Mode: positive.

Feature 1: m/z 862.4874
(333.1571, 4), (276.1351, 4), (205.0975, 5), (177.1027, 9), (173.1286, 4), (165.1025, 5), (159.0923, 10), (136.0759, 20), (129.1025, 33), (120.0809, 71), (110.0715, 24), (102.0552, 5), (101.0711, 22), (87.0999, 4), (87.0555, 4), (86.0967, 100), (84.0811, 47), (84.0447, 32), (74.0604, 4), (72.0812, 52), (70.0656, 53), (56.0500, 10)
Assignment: Fragments with one fitting formula: 159.0923 C10H11N2+, 136.0759 C8H10NO+, 120.0809 C8H10N+, 110.0715 C5H8N3+, 101.0711 C4H9N2O+, 86.0967 C5H12N+, 84.0811 C5H10N+, 84.0447 C4H6NO+, 72.0812 C4H10N+, 70.0656 C4H8N+, 56.0500 C3H6N+. Often a marker: 136.0759 (tyrosine immonium), 120.0809 (phenylalanine immonium), 110.0715 (histidine immonium); isomers are possible. No formula scored well. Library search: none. tR 252 s.

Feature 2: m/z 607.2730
(607.2734, 18) <precursor>, (321.1146, 4), (303.1695, 33) <C15H24N2NaO3+>, (182.0820, 3), (181.1057, 6), (180.1020, 100) <C10H14NO2+>, (173.1290, 4), (159.0923, 4), (136.0763, 3), (129.1028, 11), (120.0805, 22) <C8H10N+>, (110.0717, 15) <C5H8N3+>, (104.0531, 5), (102.0553, 4) <C4H8NO2+>, (86.0966, 89) <C5H12N+>, (84.0811, 17) <C5H10N+>, (84.0447, 5) <C4H6NO+>, (74.0605, 4), (72.0812, 40) <C4H10N+>, (70.0655, 36) <C4H8N+>, (69.0705, 4) <C5H9+>, (56.0499, 5) <C3H6N+>
Assignment: Best ion formula, uncertain: C30H40N4NaO8+. This ion alone may not settle the call. tR 247 s.

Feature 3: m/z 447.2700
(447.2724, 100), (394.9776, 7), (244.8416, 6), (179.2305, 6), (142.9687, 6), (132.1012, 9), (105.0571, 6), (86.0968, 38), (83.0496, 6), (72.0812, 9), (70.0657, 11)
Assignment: Fragments with one fitting formula: 86.0968 C5H12N+, 83.0496 C5H7O+, 72.0812 C4H10N+, 70.0657 C4H8N+. Often a marker: 86.0968 (leucine or isoleucine immonium), 70.0657 (proline immonium); isomers are possible. No formula scored well. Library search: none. tR 256 s.

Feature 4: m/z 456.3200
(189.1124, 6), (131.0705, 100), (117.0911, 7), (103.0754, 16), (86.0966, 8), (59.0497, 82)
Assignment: Fragments with one fitting formula: 131.0705 C6H11O3+, 117.0911 C6H13O2+, 103.0754 C5H11O2+, 86.0966 C5H12N+, 59.0497 C3H7O+. No formula scored well. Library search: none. tR 256 s.

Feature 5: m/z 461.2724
(461.2730, 100) <precursor>, (390.2552, 9), (389.2517, 91) <C18H38NaO7+ (loss of C3H4O2)>, (337.2525, 4), (126.0221, 6)
Assignment: C21H42NaO9+; most likely C21H42O9 as [M+Na]+. No structure assigned. This scan alone may not settle the call. tR 254 s.
Possible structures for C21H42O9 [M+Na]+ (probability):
- CCCCCCOCCOCCOCCOCCOCCOCCOCCC(=O)O 0.35
- CC(O)COC(C)COC(C)COC(C)COC(C)COC(C)COCCC(=O)O 0.15
- something else 0.50

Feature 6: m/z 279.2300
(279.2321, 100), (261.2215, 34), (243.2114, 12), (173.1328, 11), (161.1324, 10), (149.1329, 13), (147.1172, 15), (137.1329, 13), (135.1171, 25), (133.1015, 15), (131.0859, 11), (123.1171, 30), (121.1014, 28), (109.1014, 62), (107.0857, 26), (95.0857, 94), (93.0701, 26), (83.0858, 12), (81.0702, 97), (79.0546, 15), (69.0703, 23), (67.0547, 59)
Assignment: Fragments with one fitting formula: 161.1324 C12H17+, 83.0858 C6H11+, 79.0546 C6H7+, 69.0703 C5H9+, 67.0547 C5H7+. Tentative formulas, best first: C16H32NaO2+, score 0.16. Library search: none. tR 259 s.

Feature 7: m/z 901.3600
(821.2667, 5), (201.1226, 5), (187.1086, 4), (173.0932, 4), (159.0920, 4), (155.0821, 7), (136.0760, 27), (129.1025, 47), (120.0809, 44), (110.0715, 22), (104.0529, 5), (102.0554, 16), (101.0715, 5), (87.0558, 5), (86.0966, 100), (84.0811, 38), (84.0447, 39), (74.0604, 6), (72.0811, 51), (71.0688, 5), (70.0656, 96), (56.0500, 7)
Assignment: Fragments with one fitting formula: 155.0821 C7H11N2O2+, 136.0760 C8H10NO+, 120.0809 C8H10N+, 110.0715 C5H8N3+, 102.0554 C4H8NO2+, 101.0715 C4H9N2O+, 86.0966 C5H12N+, 84.0811 C5H10N+, 84.0447 C4H6NO+, 74.0604 C3H8NO+, 72.0811 C4H10N+, 70.0656 C4H8N+, 56.0500 C3H6N+. Often a marker: 136.0760 (tyrosine immonium), 120.0809 (phenylalanine immonium), 110.0715 (histidine immonium); isomers are possible. No formula scored well. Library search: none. tR 247 s.

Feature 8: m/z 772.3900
(183.1499, 4) <C10H19N2O+>, (169.1339, 8) <C9H17N2O+>, (159.0923, 4) <C10H11N2+>, (143.1188, 3), (136.0760, 17) <C8H10NO+>, (129.1026, 30), (120.0811, 33) <C8H10N+>, (110.0714, 28) <C5H8N3+>, (104.0531, 8) <C4H10NS+>, (102.0552, 8) <C4H8NO2+>, (101.0710, 8) <C4H9N2O+>, (87.0999, 8), (87.0557, 5) <C3H7N2O+>, (86.0967, 100) <C5H12N+>, (84.0810, 37) <C5H10N+>, (84.0449, 19) <C4H6NO+>, (74.0605, 3), (72.0812, 45) <C4H10N+>, (70.0656, 83) <C4H8N+>, (69.0705, 4), (60.0449, 4) <C2H6NO+>, (56.0501, 8) <C3H6N+>
Assignment: Best ion formula, uncertain: C34H58N7O11S+. This ion alone may not settle the call. tR 248 s.

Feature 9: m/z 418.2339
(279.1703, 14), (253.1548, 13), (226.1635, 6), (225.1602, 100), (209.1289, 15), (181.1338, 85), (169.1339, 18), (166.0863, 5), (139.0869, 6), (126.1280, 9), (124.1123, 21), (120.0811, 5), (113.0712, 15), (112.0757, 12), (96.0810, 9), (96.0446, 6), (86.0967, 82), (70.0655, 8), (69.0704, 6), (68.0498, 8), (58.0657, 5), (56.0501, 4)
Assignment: Tentative formulas, best first: C22H32N3O5+, score 0.68. The first would be C22H31N3O5 as [M+H]+. Under C22H32N3O5+: peaks explained: 279.1703 C15H23N2O3+, 253.1548 C13H21N2O3+, 225.1602 C12H21N2O2+, 209.1289 C11H17N2O2+, 181.1338 C10H17N2O+, 169.1339 C9H17N2O+, 166.0863 C9H12NO2+, 139.0869 C7H11N2O+, 126.1280 C8H16N+, 124.1123 C8H14N+, 120.0811 C8H10N+, 113.0712 C5H9N2O+, 112.0757 C6H10NO+, 96.0810 C6H10N+, 96.0446 C5H6NO+, 86.0967 C5H12N+, 70.0655 C4H8N+, 69.0704 C5H9+, 68.0498 C4H6N+, 58.0657 C3H8N+, 56.0501 C3H6N+. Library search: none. tR 258 s.

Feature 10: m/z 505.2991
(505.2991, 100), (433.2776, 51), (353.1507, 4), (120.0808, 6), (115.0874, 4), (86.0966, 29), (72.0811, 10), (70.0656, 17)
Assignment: Fragments with one fitting formula: 120.0808 C8H10N+, 115.0874 C5H11N2O+, 86.0966 C5H12N+, 72.0811 C4H10N+, 70.0656 C4H8N+. Often a marker: 86.0966 (leucine or isoleucine immonium), 70.0656 (proline immonium); isomers are possible. No formula scored well. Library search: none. tR 260 s.

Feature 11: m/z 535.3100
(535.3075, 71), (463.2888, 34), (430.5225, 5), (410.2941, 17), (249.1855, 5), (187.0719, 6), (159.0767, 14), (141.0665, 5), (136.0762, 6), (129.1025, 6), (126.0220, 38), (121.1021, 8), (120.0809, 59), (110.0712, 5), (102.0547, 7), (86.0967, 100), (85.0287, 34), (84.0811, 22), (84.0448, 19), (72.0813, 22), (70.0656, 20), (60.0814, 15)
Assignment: Fragments with one fitting formula: 159.0767 C6H11N2O3+, 136.0762 C8H10NO+, 120.0809 C8H10N+, 110.0712 C5H8N3+, 102.0547 C4H8NO2+, 86.0967 C5H12N+, 85.0287 C4H5O2+, 84.0811 C5H10N+, 84.0448 C4H6NO+, 72.0813 C4H10N+, 70.0656 C4H8N+, 60.0814 C3H10N+. Often a marker: 120.0809 (phenylalanine immonium), 86.0967 (leucine or isoleucine immonium), 85.0287 (the acylcarnitine marker); isomers are possible. No formula scored well. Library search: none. tR 247 s.

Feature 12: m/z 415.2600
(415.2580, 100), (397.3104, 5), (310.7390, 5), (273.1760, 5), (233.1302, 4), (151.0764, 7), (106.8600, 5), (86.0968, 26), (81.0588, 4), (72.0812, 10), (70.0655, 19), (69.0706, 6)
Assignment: Fragments with one fitting formula: 86.0968 C5H12N+, 72.0812 C4H10N+, 70.0655 C4H8N+, 69.0706 C5H9+. Often a marker: 86.0968 (leucine or isoleucine immonium), 70.0655 (proline immonium); isomers are possible. No formula scored well. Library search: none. tR 250 s.

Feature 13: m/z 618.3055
(308.0931, 25), (293.2132, 44), (275.2026, 10), (211.1331, 58) <C12H19O3+>, (193.1232, 25) <C12H17O2+>, (179.0492, 46), (173.1182, 30) <C9H17O3+>, (165.1276, 14) <C11H17O+>, (162.0229, 28) <C5H8NO3S+>, (155.1077, 22) <C9H15O2+>, (139.1118, 45) <C9H15O+>, (120.0814, 28) <C8H10N+>, (110.0716, 8) <C5H8N3+>, (109.1017, 29) <C8H13+>, (95.0859, 9) <C7H11+>, (86.0967, 100) <C5H12N+>, (84.0813, 23) <C5H10N+>, (84.0448, 10) <C4H6NO+>, (83.0861, 8) <C6H11+>, (76.0223, 19) <C2H6NS+>, (72.0814, 23) <C4H10N+>, (70.0655, 37) <C4H8N+>
Assignment: C28H48N3O10S+; most likely C28H47N3O10S as [M+H]+. No structure assigned. tR 258 s.
Possible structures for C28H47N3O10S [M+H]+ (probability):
- CCCCCC(O)C(C=CC(=O)CCCCCCCC(=O)O)SCC(NC(=O)CCC(N)C(=O)O)C(=O)NCC(=O)O (in silico) 0.14
- something else 0.86

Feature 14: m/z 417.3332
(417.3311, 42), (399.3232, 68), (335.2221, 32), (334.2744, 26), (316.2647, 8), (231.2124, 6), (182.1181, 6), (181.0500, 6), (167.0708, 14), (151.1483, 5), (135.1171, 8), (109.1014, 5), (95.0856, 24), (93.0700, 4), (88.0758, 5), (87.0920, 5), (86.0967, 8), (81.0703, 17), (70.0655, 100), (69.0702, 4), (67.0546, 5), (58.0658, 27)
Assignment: Mass differences fit H2O to 399.3232. Fragments with one fitting formula: 135.1171 C10H15+, 95.0856 C7H11+, 86.0967 C5H12N+, 81.0703 C6H9+, 70.0655 C4H8N+, 58.0658 C3H8N+. Often a marker: 70.0655 (proline immonium); isomers are possible. No formula scored well. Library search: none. tR 254 s.

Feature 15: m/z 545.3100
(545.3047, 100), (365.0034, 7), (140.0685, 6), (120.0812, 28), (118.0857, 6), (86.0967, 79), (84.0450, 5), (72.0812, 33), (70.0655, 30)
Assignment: Fragments with one fitting formula: 120.0812 C8H10N+, 86.0967 C5H12N+, 84.0450 C4H6NO+, 72.0812 C4H10N+, 70.0655 C4H8N+. Often a marker: 120.0812 (phenylalanine immonium), 86.0967 (leucine or isoleucine immonium), 70.0655 (proline immonium); isomers are possible. No formula scored well. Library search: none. tR 257 s.

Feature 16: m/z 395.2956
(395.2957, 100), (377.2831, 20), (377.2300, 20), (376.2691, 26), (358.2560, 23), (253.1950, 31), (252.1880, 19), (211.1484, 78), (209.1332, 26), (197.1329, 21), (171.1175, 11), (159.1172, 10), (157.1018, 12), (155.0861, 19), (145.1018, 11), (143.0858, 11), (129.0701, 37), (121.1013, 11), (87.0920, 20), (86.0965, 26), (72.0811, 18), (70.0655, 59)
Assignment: Fragments with one fitting formula: 171.1175 C13H15+, 159.1172 C12H15+, 157.1018 C12H13+, 155.0861 C12H11+, 145.1018 C11H13+, 143.0858 C11H11+, 129.0701 C10H9+, 121.1013 C9H13+, 87.0920 C4H11N2+, 86.0965 C5H12N+, 72.0811 C4H10N+, 70.0655 C4H8N+. Often a marker: 86.0965 (leucine or isoleucine immonium), 70.0655 (proline immonium); isomers are possible. No formula scored well. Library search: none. tR 248 s.

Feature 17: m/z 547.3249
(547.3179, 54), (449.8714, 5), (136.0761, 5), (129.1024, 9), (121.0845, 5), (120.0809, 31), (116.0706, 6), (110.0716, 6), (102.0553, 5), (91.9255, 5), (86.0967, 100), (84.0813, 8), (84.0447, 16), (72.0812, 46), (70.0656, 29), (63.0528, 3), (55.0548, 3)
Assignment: Fragments with one fitting formula: 136.0761 C8H10NO+, 120.0809 C8H10N+, 116.0706 C5H10NO2+, 110.0716 C5H8N3+, 86.0967 C5H12N+, 84.0813 C5H10N+, 84.0447 C4H6NO+, 72.0812 C4H10N+, 70.0656 C4H8N+. Often a marker: 120.0809 (phenylalanine immonium), 86.0967 (leucine or isoleucine immonium), 84.0447 (glutamate or glutamine fragment); isomers are possible. No formula scored well. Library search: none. tR 250 s.

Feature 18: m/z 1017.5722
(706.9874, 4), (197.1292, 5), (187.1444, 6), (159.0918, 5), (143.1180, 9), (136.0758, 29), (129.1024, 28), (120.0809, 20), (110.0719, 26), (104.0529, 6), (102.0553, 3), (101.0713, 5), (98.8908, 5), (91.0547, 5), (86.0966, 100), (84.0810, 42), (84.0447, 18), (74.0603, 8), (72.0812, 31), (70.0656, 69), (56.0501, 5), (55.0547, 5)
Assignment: Fragments with one fitting formula: 159.0918 C10H11N2+, 143.1180 C7H15N2O+, 136.0758 C8H10NO+, 120.0809 C8H10N+, 101.0713 C4H9N2O+, 86.0966 C5H12N+, 84.0810 C5H10N+, 84.0447 C4H6NO+, 74.0603 C3H8NO+, 72.0812 C4H10N+, 70.0656 C4H8N+, 56.0501 C3H6N+. Often a marker: 136.0758 (tyrosine immonium), 120.0809 (phenylalanine immonium), 86.0966 (leucine or isoleucine immonium); isomers are possible. No formula scored well. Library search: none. tR 250 s.

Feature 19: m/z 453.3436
(453.3463, 24) <precursor>, (279.2326, 10) <C18H31O2+>, (175.1194, 100) <C6H15N4O2+>, (173.1325, 4), (158.0927, 8) <C6H12N3O2+>, (137.1327, 7) <C10H17+>, (135.1174, 7) <C10H15+>, (130.0980, 8) <C5H12N3O+>, (123.1172, 8) <C9H15+>, (121.1012, 4), (116.0708, 16) <C5H10NO2+>, (109.1014, 12) <C8H13+>, (107.0860, 4), (95.0855, 25) <C7H11+>, (86.0967, 11) <C5H12N+>, (81.0702, 22) <C6H9+>, (70.0655, 20) <C4H8N+>, (67.0546, 21) <C5H7+>, (60.0562, 16)
Assignment: Best ion formula, uncertain: C24H45N4O4+. This spectrum alone may not be enough to confirm it. tR 261 s.
Possible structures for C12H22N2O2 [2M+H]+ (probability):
- Cyclo(L-leucyl-leucyl), CC(C)CC1NC(=O)C(CC(C)C)NC1=O 0.07
- cyclo(L-isoleucyl-isoleucyl), CCC(C)C1NC(=O)C(C(C)CC)NC1=O 0.03
- something else 0.90

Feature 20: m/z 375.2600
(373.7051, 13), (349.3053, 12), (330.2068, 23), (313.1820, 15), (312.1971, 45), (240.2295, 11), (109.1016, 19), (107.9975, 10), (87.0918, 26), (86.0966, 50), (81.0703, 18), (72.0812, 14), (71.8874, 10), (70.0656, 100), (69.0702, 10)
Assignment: Fragments with one fitting formula: 109.1016 C8H13+, 87.0918 C4H11N2+, 86.0966 C5H12N+, 81.0703 C6H9+, 72.0812 C4H10N+, 70.0656 C4H8N+, 69.0702 C5H9+. Often a marker: 86.0966 (leucine or isoleucine immonium), 70.0656 (proline immonium); isomers are possible. No formula scored well. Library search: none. tR 251 s.

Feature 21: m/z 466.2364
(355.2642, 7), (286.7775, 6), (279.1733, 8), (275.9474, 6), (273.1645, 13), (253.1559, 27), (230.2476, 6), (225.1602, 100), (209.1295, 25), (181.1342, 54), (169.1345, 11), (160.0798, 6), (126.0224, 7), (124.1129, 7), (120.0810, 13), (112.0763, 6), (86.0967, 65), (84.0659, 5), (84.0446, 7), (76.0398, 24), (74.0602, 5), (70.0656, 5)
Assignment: Fragments with one fitting formula: 169.1345 C9H17N2O+, 124.1129 C8H14N+, 120.0810 C8H10N+, 112.0763 C6H10NO+, 86.0967 C5H12N+, 84.0446 C4H6NO+, 76.0398 C2H6NO2+, 70.0656 C4H8N+. Often a marker: 86.0967 (leucine or isoleucine immonium); isomers are possible. No formula scored well. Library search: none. tR 260 s.

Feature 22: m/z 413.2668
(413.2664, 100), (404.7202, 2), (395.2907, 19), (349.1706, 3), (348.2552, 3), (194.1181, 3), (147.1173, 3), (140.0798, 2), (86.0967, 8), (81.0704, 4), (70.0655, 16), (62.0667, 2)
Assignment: Fragments with one fitting formula: 147.1173 C11H15+, 86.0967 C5H12N+, 81.0704 C6H9+, 70.0655 C4H8N+. Often a marker: 86.0967 (leucine or isoleucine immonium), 70.0655 (proline immonium); isomers are possible. No formula scored well. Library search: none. tR 259 s.

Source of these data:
Organism: Mus musculus
Instrument: Q Exactive
Preparation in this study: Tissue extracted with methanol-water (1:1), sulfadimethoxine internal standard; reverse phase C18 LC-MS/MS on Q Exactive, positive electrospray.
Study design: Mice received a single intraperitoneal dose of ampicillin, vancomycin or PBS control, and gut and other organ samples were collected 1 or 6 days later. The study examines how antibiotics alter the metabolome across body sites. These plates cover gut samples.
Material: colon
Extract: methanol-water (1:1)
Method: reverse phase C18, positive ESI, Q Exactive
Title: ABX 3D Mouse Plates 1-16
